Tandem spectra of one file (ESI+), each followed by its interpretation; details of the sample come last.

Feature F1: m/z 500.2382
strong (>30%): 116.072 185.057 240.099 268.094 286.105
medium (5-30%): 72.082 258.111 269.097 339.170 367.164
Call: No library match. No formula scored well. Fragments with one fitting formula: 116.072 C5H10NO2+, 72.082 C4H10N+. tR 136 s.

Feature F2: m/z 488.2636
strong (>30%): 212.131 213.125 230.140 [C11H20NO4+] 309.182 452.245
medium (5-30%): 248.152 291.175 [C21H23O+] 311.199 404.222 [C21H30N3O5+ loss of CH8O4] 453.246
Call: Ion C22H38N3O9+, likely [M+H]+ of C22H37N3O9; structure open. Confidence 0.82. tR 139 s.
Chance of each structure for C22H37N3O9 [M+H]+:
- CC(C)CC(NCC(=O)C(O)C(O)C(O)CO)C(=O)N1CCCC1C(=O)N1CCCC1C(=O)O (in silico), p=0.11
- CCC(C)C(NCC(=O)C(O)C(O)C(O)CO)C(=O)N1CCCC1C(=O)N1CCCC1C(=O)O (in silico), p=0.05
- none of these, p=0.84

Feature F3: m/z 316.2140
strong (>30%): 102.092 [C5H12NO+] 105.034 [C7H5O+] 149.061 [C9H9O2+]
medium (5-30%): 123.117 [C9H15+] 150.064 316.213 [C16H30NO5+ precursor]
weak (<5%): 128.107 [C7H14NO+]
Call: Ion C16H30NO5+, likely [M+H]+ of C16H29NO5; structure open. A better scan would help confirm this. Confidence 0.80. tR 143 s.
Chance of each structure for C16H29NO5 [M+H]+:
- COC(=O)CCC(=O)OCCN1C(C)(C)CC(O)CC1(C)C, p=0.09
- CC1(C)CC(OC(=O)CCCC(=O)O)CC(C)(C)N1CCO (in silico), p=0.03
- none of these, p=0.88

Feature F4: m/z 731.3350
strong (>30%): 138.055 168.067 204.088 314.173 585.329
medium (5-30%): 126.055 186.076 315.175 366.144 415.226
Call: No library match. No formula scored well. tR 145 s.

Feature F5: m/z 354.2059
strong (>30%): 178.124 [C11H16NO+] 221.167 [C13H21N2O+]
medium (5-30%): 108.082 [C7H10N+] 136.076 [C8H10NO+] 179.126 193.169 [C12H21N2+] 206.120 [C12H16NO2+] 222.171 249.162 [C14H21N2O2+]
weak (<5%): 311.165
Call: Tentative composition C17H28N3O5+. A better scan would help confirm this. Confidence 0.70. tR 146 s.

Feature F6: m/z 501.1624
strong (>30%): 501.163 [C20H30NaO13+ precursor]
medium (5-30%): 185.083 [C9H13O4+]
weak (<5%): 116.071 153.056 [C8H9O3+] 186.087 187.088 219.021 283.158 317.090 [C13H17O9+] 471.114 [C18H24NaO13+ loss of C2H6]
Call: Tentatively Kelampayoside A, COc1cc(OC2OC(COC3OCC(O)(CO)C3O)C(O)C(O)C2O)cc(OC)c1OC or a related isomer (C20H30O13, [M+Na]+). A better scan would help confirm this. Confidence 0.57. tR 152 s.

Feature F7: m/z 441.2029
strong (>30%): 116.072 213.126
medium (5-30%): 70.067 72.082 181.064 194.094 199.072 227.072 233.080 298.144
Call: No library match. No formula scored well. Fragments with one fitting formula: 116.072 C5H10NO2+, 72.082 C4H10N+, 70.067 C4H8N+. tR 160 s.

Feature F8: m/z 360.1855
strong (>30%): 105.034 [C7H5O+] 163.077 [C10H11O2+] 180.116
medium (5-30%): 120.083 121.067 164.080 183.094 184.078 213.127 [C15H17O+] 226.123 [C15H16NO+]
Call: Tentative composition C20H26NO5+. A better scan would help confirm this. Confidence 0.89. tR 161 s.
Chance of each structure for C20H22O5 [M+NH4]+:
- Di(propylene glycol) dibenzoate, CC(COCC(C)OC(=O)c1ccccc1)OC(=O)c1ccccc1, p=0.30
- 2-(2-benzoyloxypropoxy)propyl benzoate, CC(COC(=O)c1ccccc1)OCC(C)OC(=O)c1ccccc1, p=0.08
- 3-(2-benzoyloxypropoxy)propyl benzoate, CC(COCCCOC(=O)c1ccccc1)OC(=O)c1ccccc1, p=0.07
- 2-(1-benzoyloxypropan-2-yloxy)propyl benzoate, CC(COC(=O)c1ccccc1)OC(C)COC(=O)c1ccccc1, p=0.04
- 3-(3-benzoyloxypropoxy)propyl benzoate, O=C(OCCCOCCCOC(=O)c1ccccc1)c1ccccc1, p=0.03
- none of these, p=0.48

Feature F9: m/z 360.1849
strong (>30%): 105.034 [C7H5O+] 163.077 [C10H11O2+] 184.078 [C12H10NO+]
medium (5-30%): 120.082 [C8H10N+] 156.084 164.081 183.094 213.126 [C15H17O+] 226.121 229.100 [C18H13+]
Call: Tentative composition C20H26NO5+. A better scan would help confirm this. Confidence 0.90. tR 162 s.
Chance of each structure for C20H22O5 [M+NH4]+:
- Di(propylene glycol) dibenzoate, CC(COCC(C)OC(=O)c1ccccc1)OC(=O)c1ccccc1, p=0.30
- 2-(2-benzoyloxypropoxy)propyl benzoate, CC(COC(=O)c1ccccc1)OCC(C)OC(=O)c1ccccc1, p=0.08
- 3-(2-benzoyloxypropoxy)propyl benzoate, CC(COCCCOC(=O)c1ccccc1)OC(=O)c1ccccc1, p=0.07
- 2-(1-benzoyloxypropan-2-yloxy)propyl benzoate, CC(COC(=O)c1ccccc1)OC(C)COC(=O)c1ccccc1, p=0.04
- 3-(3-benzoyloxypropoxy)propyl benzoate, O=C(OCCCOCCCOC(=O)c1ccccc1)c1ccccc1, p=0.03
- none of these, p=0.48

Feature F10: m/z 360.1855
strong (>30%): 105.035 [C7H5O+] 163.077 [C10H11O2+] 184.078 229.100 [C18H13+]
medium (5-30%): 116.073 [C5H10NO2+] 130.066 [C9H8N+] 156.082 [C11H10N+] 164.080 170.062 183.095
Call: Tentative composition C20H26NO5+. A better scan would help confirm this. Confidence 0.90. tR 163 s.
Chance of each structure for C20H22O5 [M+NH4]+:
- Di(propylene glycol) dibenzoate, CC(COCC(C)OC(=O)c1ccccc1)OC(=O)c1ccccc1, p=0.30
- 2-(2-benzoyloxypropoxy)propyl benzoate, CC(COC(=O)c1ccccc1)OCC(C)OC(=O)c1ccccc1, p=0.08
- 3-(2-benzoyloxypropoxy)propyl benzoate, CC(COCCCOC(=O)c1ccccc1)OC(=O)c1ccccc1, p=0.07
- 2-(1-benzoyloxypropan-2-yloxy)propyl benzoate, CC(COC(=O)c1ccccc1)OC(C)COC(=O)c1ccccc1, p=0.04
- 3-(3-benzoyloxypropoxy)propyl benzoate, O=C(OCCCOCCCOC(=O)c1ccccc1)c1ccccc1, p=0.03
- none of these, p=0.48

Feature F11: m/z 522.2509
strong (>30%): 213.124 [C10H17N2O3+] 246.114 [C14H16NO3+] 264.127 295.147 337.110 343.168 438.207 [C24H28N3O5+ loss of CH8O4] 486.230 [C25H32N3O7+ loss of 2 H2O]
medium (5-30%): 214.110 232.119 [C10H18NO5+]
Call: Tentative composition C25H36N3O9+. A better scan would help confirm this. Confidence 0.51. tR 165 s.

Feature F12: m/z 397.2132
strong (>30%): 70.067 [C4H8N+] 183.152 229.158 [C16H21O+] 266.118 [C17H16NO2+]
medium (5-30%): 84.046 [C4H6NO+] 141.067 [C6H9N2O2+] 155.084 [C12H11+] 169.064 [C12H9O+] 183.079 351.207 [C17H27N4O4+ loss of CH2O2]
Call: Ion C18H29N4O6+, likely [M+H]+ of C18H28N4O6; structure open. A better scan would help confirm this. Confidence 0.83. tR 173 s.
Chance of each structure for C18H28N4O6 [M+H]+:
- CCC(C)C(NC(=O)C1CCCN1C(=O)CNC(=O)C1CCC(=O)N1)C(=O)O (in silico), p=0.07
- CC(C)CC(NC(=O)C1CCCN1C(=O)CNC(=O)C1CCC(=O)N1)C(=O)O (in silico), p=0.03
- none of these, p=0.90

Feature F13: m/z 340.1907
strong (>30%): 70.066 [C4H8N+] 105.035 [C7H5O+] 163.078 181.099 [C9H13N2O2+]
medium (5-30%): 84.046 [C4H6NO+] 86.098 [C5H12N+] 181.051 [C9H9O4+] 182.103 209.094 229.157 [C11H21N2O3+]
Call: Ion C16H26N3O5+, likely [M+H]+ of C16H25N3O5; structure open. Confidence 0.84. tR 173 s.
Chance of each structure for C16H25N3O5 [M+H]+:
- CC(C)CC(NC(=O)C1CCCN1C(=O)C1CCC(=O)N1)C(=O)O (in silico), p=0.06
- CCC(C)C(NC(=O)C1CCCN1C(=O)C1CCC(=O)N1)C(=O)O (in silico), p=0.05
- none of these, p=0.89

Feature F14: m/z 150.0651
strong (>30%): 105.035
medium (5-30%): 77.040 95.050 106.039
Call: Ion C7H8N3O+, likely [M+H]+ of C7H7N3O; structure open. Much of the strong signal is not assigned to this ion. tR 174 s.

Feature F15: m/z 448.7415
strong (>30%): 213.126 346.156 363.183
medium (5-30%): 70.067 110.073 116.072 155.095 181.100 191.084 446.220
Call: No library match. No formula scored well. Fragments with one fitting formula: 116.072 C5H10NO2+, 70.067 C4H8N+. tR 174 s.

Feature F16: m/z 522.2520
strong (>30%): 213.126 [C15H17O+] 246.115 264.126 343.170 438.209 [C22H32NO8+ loss of C3H4N2O] 486.230
medium (5-30%): 295.148 325.159 344.172 487.234
Call: Ion C25H36N3O9+, likely [M+H]+ of C25H35N3O9; structure open. A better scan would help confirm this. Confidence 0.80. tR 178 s.
Chance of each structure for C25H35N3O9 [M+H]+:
- O=C(CNC(Cc1ccccc1)C(=O)N1CCCC1C(=O)N1CCCC1C(=O)O)C(O)C(O)C(O)CO (in silico), p=0.10
- O=C(O)C1CCCN1C(=O)C1CCCN1C(=O)C(Cc1ccccc1)NCC1(O)OC(CO)C(O)C1O (in silico), p=0.03
- none of these, p=0.87

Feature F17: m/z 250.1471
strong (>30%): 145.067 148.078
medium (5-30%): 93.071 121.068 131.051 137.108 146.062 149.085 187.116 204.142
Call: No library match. Candidate ion formulas, none certain: C11H24NO3S+ 0.82. Top candidate: [M+H]+ of C11H23NO3S. Assuming C11H24NO3S+: peaks explained: 204.142 C10H22NOS+, 187.116 C10H19OS+, 148.078 C6H14NOS+, 146.062 C6H12NOS+, 145.067 C7H13OS+, 131.051 C6H11OS+, 121.068 C5H13OS+, 93.071 C7H9+. tR 178 s.

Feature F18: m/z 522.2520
strong (>30%): 213.126 [C15H17O+] 246.116 264.127 295.148 343.170 438.209 [C22H32NO8+ loss of C3H4N2O] 486.230
medium (5-30%): 228.105 [C7H18NO7+] 325.159 344.173
Call: Ion C25H36N3O9+, likely [M+H]+ of C25H35N3O9; structure open. A better scan would help confirm this. Confidence 0.79. tR 179 s.
Chance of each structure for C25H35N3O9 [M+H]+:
- O=C(CNC(Cc1ccccc1)C(=O)N1CCCC1C(=O)N1CCCC1C(=O)O)C(O)C(O)C(O)CO (in silico), p=0.10
- O=C(O)C1CCCN1C(=O)C1CCCN1C(=O)C(Cc1ccccc1)NCC1(O)OC(CO)C(O)C1O (in silico), p=0.03
- none of these, p=0.87

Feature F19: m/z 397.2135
strong (>30%): 86.098 [C5H12N+] 116.072 [C5H10NO2+]
medium (5-30%): 70.067 [C4H8N+] 117.075 141.068 [C11H9+] 169.063
Call: Ion C18H29N4O6+, likely [M+H]+ of C18H28N4O6; structure open. Likely class: Polypeptides. A better scan would help confirm this. Confidence 0.79. tR 182 s.
Chance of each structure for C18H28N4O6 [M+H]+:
- CC(C)CC(NC(=O)CNC(=O)C1CCC(=O)N1)C(=O)N1CCCC1C(=O)O (in silico), p=0.12
- CCC(C)C(NC(=O)CNC(=O)C1CCC(=O)N1)C(=O)N1CCCC1C(=O)O (in silico), p=0.05
- none of these, p=0.83

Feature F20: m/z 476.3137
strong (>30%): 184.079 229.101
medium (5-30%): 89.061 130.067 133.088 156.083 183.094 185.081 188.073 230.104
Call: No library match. Candidate ion formulas, none certain: C23H46N3O5S+ 0.20. Fragments with one fitting formula: 89.061 C4H9O2+. tR 188 s.

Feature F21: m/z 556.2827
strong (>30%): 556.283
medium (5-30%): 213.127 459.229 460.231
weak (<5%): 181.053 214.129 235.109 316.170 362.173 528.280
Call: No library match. No formula scored well. tR 189 s.

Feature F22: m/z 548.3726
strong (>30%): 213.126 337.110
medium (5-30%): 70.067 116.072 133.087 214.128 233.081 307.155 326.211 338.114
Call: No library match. No formula scored well. Fragments with one fitting formula: 116.072 C5H10NO2+, 70.067 C4H8N+. tR 194 s.

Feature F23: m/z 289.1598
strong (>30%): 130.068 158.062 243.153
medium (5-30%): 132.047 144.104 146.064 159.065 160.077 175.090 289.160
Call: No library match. Candidate ion formulas, none certain: C13H25N2O3S+ 0.65. Top candidate: [M+H]+ of C13H24N2O3S. Assuming C13H25N2O3S+: fragment formulas: 243.153 C12H23N2OS+, 175.090 C7H15N2OS+, 160.077 C10H10NO+, 158.062 C7H12NOS+, 146.064 C6H12NOS+, 144.104 C7H14NO2+, 132.047 C5H10NOS+, 130.068 C6H12NS+. Neutral losses: CH2O2 to 243.153. tR 195 s.

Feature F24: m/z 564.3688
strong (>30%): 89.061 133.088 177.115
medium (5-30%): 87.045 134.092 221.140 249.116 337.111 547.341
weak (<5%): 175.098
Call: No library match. No formula scored well. Neutral losses: NH3 to 547.341. Fragments with one fitting formula: 89.061 C4H9O2+, 87.045 C4H7O2+. tR 199 s.

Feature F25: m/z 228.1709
strong (>30%): 93.071 [C7H9+] 95.087 [C7H11+] 97.067 [C6H9O+] 107.087 [C8H11+] 109.102 [C8H13+] 123.083 133.103 [C10H13+ loss of CH9N3O2] 151.114
medium (5-30%): 121.103 [C9H13+] 149.134
Call: Tentative composition C11H22N3O2+. The call may need more than this one scan. Confidence 0.68. tR 203 s.

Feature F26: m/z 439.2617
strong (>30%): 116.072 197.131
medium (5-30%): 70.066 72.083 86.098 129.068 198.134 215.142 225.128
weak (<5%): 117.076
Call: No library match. No formula scored well. Fragments with one fitting formula: 116.072 C5H10NO2+, 86.098 C5H12N+, 72.083 C4H10N+, 70.066 C4H8N+. tR 205 s.

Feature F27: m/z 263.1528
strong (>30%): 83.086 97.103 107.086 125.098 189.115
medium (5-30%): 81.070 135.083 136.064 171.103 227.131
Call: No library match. No formula scored well. Neutral losses: 2 H2O to 227.131. Fragments with one fitting formula: 125.098 C8H13O+, 97.103 C7H13+, 83.086 C6H11+. tR 207 s.

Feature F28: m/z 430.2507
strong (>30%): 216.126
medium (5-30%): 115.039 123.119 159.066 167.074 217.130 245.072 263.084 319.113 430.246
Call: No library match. No formula scored well. Fragments with one fitting formula: 123.119 C9H15+. tR 208 s.

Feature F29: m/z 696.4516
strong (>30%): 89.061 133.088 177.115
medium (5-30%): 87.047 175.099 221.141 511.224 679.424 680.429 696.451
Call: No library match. No formula scored well. Neutral losses: NH3 to 679.424. Fragments with one fitting formula: 89.061 C4H9O2+. tR 214 s.

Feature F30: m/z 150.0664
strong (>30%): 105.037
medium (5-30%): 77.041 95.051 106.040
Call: Ion C7H8N3O+, likely [M+H]+ of C7H7N3O; structure open. Much of the strong signal is not assigned to this ion. tR 221 s.

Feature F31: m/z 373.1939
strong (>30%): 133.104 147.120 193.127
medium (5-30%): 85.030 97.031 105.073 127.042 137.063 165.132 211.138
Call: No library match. No formula scored well. tR 240 s.

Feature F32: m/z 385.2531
strong (>30%): 116.073 158.096 [C11H12N+] 175.123 [C11H15N2+] 385.253 [C17H33N6O4+ precursor]
medium (5-30%): 70.067 112.089 115.089 130.101 147.119 308.193 [C16H26N3O3+ loss of CH7N3O]
Call: Tentative composition C17H33N6O4+. A better scan would help confirm this. Confidence 0.73. tR 241 s.

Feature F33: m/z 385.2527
strong (>30%): 116.073 158.096 [C11H12N+] 175.122 [C11H15N2+] 385.252 [C17H33N6O4+ precursor]
medium (5-30%): 70.067 [C4H8N+] 112.089 115.088 [C5H11N2O+] 130.100 308.192 326.204 [C16H28N3O4+ loss of CH5N3]
Call: Tentative composition C17H33N6O4+. A better scan would help confirm this. Confidence 0.72. tR 243 s.

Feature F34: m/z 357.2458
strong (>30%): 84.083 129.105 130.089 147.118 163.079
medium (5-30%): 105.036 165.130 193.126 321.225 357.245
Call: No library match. No formula scored well. Neutral losses: 2 H2O to 321.225. Fragments with one fitting formula: 84.083 C5H10N+. tR 244 s.

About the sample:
Species: Homo sapiens
MS platform: maXis
Preparation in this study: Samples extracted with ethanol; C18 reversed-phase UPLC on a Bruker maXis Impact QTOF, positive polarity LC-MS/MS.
Clinical group: healthy late preterm infant
Method: C18 RP-UPLC maXis Impact positive mode
Material: feces
Repository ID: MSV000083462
